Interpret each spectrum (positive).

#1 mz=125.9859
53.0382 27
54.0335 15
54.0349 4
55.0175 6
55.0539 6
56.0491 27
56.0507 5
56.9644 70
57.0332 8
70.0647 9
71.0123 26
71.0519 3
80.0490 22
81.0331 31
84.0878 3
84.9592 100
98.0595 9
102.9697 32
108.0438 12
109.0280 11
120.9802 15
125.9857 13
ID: Likely calcium adduct ion: CaC3H4NO2+. The spectrum may be mixed. It comes off at 11.0 min. CE 35.

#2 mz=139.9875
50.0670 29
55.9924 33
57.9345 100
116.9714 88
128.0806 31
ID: Reads as inorganic or metal-containing ion. A better scan would help confirm this. It comes off at 11.0 min. CE 35.

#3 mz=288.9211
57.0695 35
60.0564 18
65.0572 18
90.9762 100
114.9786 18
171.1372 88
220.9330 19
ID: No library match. Formula: undetermined. It comes off at 11.0 min. CE 35.

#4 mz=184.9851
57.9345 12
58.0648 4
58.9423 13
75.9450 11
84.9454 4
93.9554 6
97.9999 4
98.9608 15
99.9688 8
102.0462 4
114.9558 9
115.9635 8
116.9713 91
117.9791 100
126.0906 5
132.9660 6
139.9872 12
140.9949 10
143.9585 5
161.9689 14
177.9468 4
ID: Reads as inorganic or metal-containing ion. It comes off at 11.0 min. CE 35.

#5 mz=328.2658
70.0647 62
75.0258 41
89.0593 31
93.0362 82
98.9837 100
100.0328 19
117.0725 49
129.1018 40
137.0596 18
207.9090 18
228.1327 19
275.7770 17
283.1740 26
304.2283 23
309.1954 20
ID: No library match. Formula: undetermined. The spectrum may be mixed. It comes off at 11.0 min. CE 35.

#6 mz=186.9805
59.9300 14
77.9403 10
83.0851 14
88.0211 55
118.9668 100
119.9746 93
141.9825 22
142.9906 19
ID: Reads as inorganic or metal-containing ion. The spectrum may be mixed. It comes off at 11.0 min. CE 35.

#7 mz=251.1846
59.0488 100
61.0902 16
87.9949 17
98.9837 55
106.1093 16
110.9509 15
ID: Ion formula probably C12H27O5+. A better scan would help confirm this. It comes off at 11.0 min. CE 35.

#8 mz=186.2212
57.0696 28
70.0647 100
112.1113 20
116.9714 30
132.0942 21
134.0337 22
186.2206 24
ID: The ion is C12H28N+. A better scan would help confirm this. It comes off at 11.0 min. CE 35.

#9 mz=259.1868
67.9315 17
70.0648 100 C4H8N+
103.0465 16
112.0863 40 C5H10N3+
123.0200 17
129.8311 16
229.9320 17
242.1602 25 C10H20N5O2+ (NH3 lost)
246.8295 17
259.1873 59 C10H23N6O2+ (precursor)
ID: The ion is C10H23N6O2+. Class: Carboxylic acids and derivatives. A better scan would help confirm this. It comes off at 11.0 min. CE 35.

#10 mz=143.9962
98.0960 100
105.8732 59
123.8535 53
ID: Reads as inorganic or metal-containing ion. A better scan would help confirm this. It comes off at 11.0 min. CE 35.

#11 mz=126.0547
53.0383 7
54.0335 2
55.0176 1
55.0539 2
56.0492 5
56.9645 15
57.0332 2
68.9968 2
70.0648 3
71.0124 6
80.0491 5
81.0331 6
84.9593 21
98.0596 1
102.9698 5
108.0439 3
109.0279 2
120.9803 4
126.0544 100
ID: Likely formula C6H7NO2 ([M+H]+, ion C6H8NO2+). It comes off at 11.0 min. CE 35.

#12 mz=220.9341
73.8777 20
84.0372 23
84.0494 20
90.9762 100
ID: Reads as inorganic or metal-containing ion. It comes off at 11.0 min. CE 35.

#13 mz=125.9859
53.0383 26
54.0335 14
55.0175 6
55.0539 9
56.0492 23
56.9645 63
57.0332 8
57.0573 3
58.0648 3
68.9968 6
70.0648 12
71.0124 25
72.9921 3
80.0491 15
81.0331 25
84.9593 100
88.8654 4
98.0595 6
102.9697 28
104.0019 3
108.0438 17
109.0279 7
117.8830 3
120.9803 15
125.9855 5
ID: Likely calcium adduct ion: CaC3H4NO2+. The spectrum may be mixed. It comes off at 11.0 min. CE 35.

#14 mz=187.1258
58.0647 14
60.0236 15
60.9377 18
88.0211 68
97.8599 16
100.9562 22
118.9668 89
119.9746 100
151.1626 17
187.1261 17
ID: Ion formula probably C9H19N2S+. Much of the strong signal is not assigned to this ion. The spectrum may be mixed. It comes off at 11.0 min. CE 35.

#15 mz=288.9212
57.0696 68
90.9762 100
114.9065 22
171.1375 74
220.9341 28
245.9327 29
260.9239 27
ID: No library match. Formula: undetermined. It comes off at 11.0 min. CE 35.

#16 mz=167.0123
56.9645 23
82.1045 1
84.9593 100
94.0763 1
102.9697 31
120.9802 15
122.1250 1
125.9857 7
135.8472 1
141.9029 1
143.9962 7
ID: Likely calcium adduct ion: CaC5H7N2O2+. It comes off at 11.0 min. CE 35.

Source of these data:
Organism or sample type: Homo sapiens
Mass spectrometer: Obitrap ID-X Tribrid
Sample: time: 834 days post-mortem; method: HILIC, positive ESI, metabolomics; clinical group: deceased body donor; decomposition stage: Skeletonised; material: tibial bone
Study: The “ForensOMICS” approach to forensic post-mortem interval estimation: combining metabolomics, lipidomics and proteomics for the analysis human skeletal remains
